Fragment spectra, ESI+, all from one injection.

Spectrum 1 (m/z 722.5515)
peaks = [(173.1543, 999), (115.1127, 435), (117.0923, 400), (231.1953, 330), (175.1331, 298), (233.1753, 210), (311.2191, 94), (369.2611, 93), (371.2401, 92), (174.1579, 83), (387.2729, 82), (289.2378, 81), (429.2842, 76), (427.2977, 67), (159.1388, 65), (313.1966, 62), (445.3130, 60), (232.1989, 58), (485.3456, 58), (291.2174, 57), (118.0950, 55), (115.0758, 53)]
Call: Fragments with one fitting formula: 159.1388 C9H19O2+, 115.1127 C7H15O+, 115.0758 C6H11O2+. Eluted at 9.1 min.

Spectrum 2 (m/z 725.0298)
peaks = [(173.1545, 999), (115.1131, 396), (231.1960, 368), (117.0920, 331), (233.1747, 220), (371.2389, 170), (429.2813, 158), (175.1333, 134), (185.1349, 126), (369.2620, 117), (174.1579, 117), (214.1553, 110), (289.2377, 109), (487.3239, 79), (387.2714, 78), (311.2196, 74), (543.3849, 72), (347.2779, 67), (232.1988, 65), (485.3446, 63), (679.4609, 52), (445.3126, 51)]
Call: Fragments with one fitting formula: 117.0920 C6H13O2+. Eluted at 9.1 min.

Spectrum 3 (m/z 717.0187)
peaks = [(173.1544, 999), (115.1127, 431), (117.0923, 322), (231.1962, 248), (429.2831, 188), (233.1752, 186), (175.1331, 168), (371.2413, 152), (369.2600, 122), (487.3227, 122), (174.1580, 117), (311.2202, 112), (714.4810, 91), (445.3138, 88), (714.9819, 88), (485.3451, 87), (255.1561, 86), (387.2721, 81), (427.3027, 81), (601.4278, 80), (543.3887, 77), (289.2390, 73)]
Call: Fragments with one fitting formula: 115.1127 C7H15O+. Eluted at 9.1 min.

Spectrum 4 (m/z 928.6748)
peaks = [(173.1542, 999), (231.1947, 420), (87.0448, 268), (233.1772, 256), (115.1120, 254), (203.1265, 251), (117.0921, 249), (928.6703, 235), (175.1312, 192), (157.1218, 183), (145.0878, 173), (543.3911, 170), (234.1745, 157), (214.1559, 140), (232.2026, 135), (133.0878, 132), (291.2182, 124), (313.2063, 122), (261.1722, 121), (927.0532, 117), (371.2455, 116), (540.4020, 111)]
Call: Fragments with one fitting formula: 117.0921 C6H13O2+, 87.0448 C4H7O2+. Eluted at 9.4 min.

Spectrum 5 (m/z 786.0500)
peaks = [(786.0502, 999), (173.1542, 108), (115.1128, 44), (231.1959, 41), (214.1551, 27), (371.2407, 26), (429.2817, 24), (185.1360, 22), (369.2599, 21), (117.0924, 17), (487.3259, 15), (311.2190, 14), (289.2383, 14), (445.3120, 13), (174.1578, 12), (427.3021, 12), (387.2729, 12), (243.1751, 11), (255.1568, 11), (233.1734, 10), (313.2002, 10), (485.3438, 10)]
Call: Fragments with one fitting formula: 115.1128 C7H15O+. Eluted at 9.4 min.

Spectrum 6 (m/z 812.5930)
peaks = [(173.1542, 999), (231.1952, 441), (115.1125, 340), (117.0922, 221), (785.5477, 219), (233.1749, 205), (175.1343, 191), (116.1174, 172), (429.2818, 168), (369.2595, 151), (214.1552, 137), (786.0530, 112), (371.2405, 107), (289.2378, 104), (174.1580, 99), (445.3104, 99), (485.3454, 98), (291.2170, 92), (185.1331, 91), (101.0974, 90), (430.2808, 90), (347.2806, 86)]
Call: Fragments with one fitting formula: 116.1174 C5H14N3+, 115.1125 C7H15O+. Eluted at 9.6 min.

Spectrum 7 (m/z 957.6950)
peaks = [(173.1537, 999), (233.1754, 230, "C12H25O4+"), (117.0927, 203), (174.1581, 193), (231.1963, 187, "C13H27O3+"), (115.1124, 176, "C7H15O+"), (175.1346, 154), (429.2867, 129, "C23H41O7+"), (957.7083, 120, "precursor"), (214.1565, 117), (191.1670, 102), (221.1415, 101), (249.2041, 94), (371.2395, 90, "C27H31O+"), (853.5818, 90), (814.5606, 89), (283.2645, 87, "C18H35O2+"), (185.1345, 85), (544.3812, 84), (485.3460, 78, "C27H49O7+"), (291.2160, 76, "C15H31O5+"), (545.3701, 75, "C29H53O9+")]
Call: [M+K]+ of C52H102O12; a weak lead is CCCCCCCCCCCCCCCCCC(=O)OCCOCCOCCOCCOCCOCCOCCOCCOCCOC(=O)CCCCCCCCCCCCCCC or something close to it. This ion alone may not settle the call. Eluted at 9.6 min.

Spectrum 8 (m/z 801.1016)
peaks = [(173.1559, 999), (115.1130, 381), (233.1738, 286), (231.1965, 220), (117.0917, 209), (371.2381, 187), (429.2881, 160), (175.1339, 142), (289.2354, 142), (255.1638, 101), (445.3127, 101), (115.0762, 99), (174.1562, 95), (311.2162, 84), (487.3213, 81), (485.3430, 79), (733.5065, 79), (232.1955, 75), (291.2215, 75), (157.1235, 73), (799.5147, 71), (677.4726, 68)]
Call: Fragments with one fitting formula: 117.0917 C6H13O2+, 115.0762 C6H11O2+. Eluted at 9.6 min.

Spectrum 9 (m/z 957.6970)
peaks = [(173.1544, 999), (231.1964, 534, "C13H27O3+"), (117.0915, 400, "C6H13O2+"), (115.1125, 349, "C7H15O+"), (957.6934, 323, "precursor"), (174.1594, 244), (233.1744, 229, "C12H25O4+"), (291.2198, 207), (175.1337, 191, "C9H19O3+"), (307.2464, 175, "C16H35O5+"), (814.5744, 171), (189.1470, 150), (166.0894, 146), (371.2435, 144, "C20H35O6+"), (955.2132, 134), (487.3268, 132, "C26H47O8+"), (221.1378, 128), (289.2372, 128, "C16H33O4+"), (815.0698, 122), (185.1338, 118), (545.3643, 118), (369.2602, 112, "C28H33+")]
Call: [M+K]+ of C52H102O12; a weak lead is CCCCCCCCCCCCCCCCCC(=O)OCCOCCOCCOCCOCCOCCOCCOCCOCCOC(=O)CCCCCCCCCCCCCCC or something close to it. This ion alone may not settle the call. Eluted at 9.6 min.

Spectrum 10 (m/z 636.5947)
peaks = [(283.2638, 999, "C18H35O2+"), (309.2798, 866, "C20H37O2+"), (311.2934, 373, "C20H39O2+"), (636.5904, 313, "precursor"), (281.2506, 261), (310.2815, 183), (284.2677, 150), (133.0895, 106, "C9H11N+•"), (312.2971, 74), (255.2329, 67, "C16H31O2+"), (307.2637, 67, "C20H35O2+"), (613.3416, 64), (199.0923, 62), (309.1880, 61), (135.1202, 60), (282.2425, 54, "C17H32NO2+"), (285.2697, 53), (175.1041, 48), (205.0853, 48), (144.0789, 45), (571.4061, 44), (283.1739, 41)]
Call: Likely formula C40H78NO4 ([M]+, ion C40H78NO4+). Likely class: Fatty Acyls. Eluted at 9.7 min.
Possible structures for C40H78NO4 [M]+ (probability): CCCCCCCCC=CCCCCCCCC(=O)OCC[N+](C)(C)CCOC(=O)CCCCCCCCCCCCCCC (in silico) 21% | something else 79%

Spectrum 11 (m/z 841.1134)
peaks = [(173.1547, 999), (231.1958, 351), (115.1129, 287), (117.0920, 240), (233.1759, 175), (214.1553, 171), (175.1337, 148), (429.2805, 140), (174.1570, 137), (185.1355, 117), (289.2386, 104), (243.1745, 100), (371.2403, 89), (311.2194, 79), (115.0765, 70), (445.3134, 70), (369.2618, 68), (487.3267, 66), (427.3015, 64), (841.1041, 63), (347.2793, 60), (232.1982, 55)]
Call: Fragments with one fitting formula: 117.0920 C6H13O2+. Eluted at 9.8 min.

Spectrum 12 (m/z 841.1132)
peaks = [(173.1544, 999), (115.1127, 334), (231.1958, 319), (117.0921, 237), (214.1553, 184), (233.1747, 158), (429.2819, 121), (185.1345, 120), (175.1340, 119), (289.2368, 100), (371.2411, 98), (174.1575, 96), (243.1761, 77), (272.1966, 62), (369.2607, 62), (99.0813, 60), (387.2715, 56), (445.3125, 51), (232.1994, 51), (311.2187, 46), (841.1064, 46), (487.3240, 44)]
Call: Fragments with one fitting formula: 117.0921 C6H13O2+, 115.1127 C7H15O+, 99.0813 C6H11O+. Eluted at 9.8 min.

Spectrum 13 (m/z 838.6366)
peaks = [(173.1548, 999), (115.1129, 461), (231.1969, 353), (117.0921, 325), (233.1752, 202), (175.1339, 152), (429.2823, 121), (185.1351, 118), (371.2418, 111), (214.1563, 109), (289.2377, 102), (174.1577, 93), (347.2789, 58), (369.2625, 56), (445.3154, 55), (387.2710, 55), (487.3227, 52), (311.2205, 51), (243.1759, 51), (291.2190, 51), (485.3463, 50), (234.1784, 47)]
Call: Fragments with one fitting formula: 117.0921 C6H13O2+. Eluted at 9.8 min.

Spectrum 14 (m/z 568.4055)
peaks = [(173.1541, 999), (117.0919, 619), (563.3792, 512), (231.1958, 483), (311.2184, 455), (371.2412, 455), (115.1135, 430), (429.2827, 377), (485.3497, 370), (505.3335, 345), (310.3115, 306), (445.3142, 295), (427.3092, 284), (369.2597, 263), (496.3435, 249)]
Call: Fragments with one fitting formula: 117.0919 C6H13O2+. Eluted at 9.9 min.

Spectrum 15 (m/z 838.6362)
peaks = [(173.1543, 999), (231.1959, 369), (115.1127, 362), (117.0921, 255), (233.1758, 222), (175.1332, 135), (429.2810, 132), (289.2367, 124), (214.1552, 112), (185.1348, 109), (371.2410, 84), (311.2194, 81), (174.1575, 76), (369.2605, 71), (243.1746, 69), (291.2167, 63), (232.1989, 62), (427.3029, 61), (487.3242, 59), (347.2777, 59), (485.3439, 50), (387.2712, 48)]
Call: Fragments with one fitting formula: 115.1127 C7H15O+. Eluted at 9.9 min.

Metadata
Source: Homo sapiens
MS platform: maXis
Preparation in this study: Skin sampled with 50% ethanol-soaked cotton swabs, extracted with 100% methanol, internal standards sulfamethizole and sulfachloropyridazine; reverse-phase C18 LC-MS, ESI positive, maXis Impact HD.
Sample: side: Left; treatment: immunosuppressant therapy after organ transplant; time: lab visit; method: reverse phase C18, ESI positive, maXis Impact HD; clinical group: transplant recipients, chronic illness; extract: methanol 100%; material: axilla skin swab
Data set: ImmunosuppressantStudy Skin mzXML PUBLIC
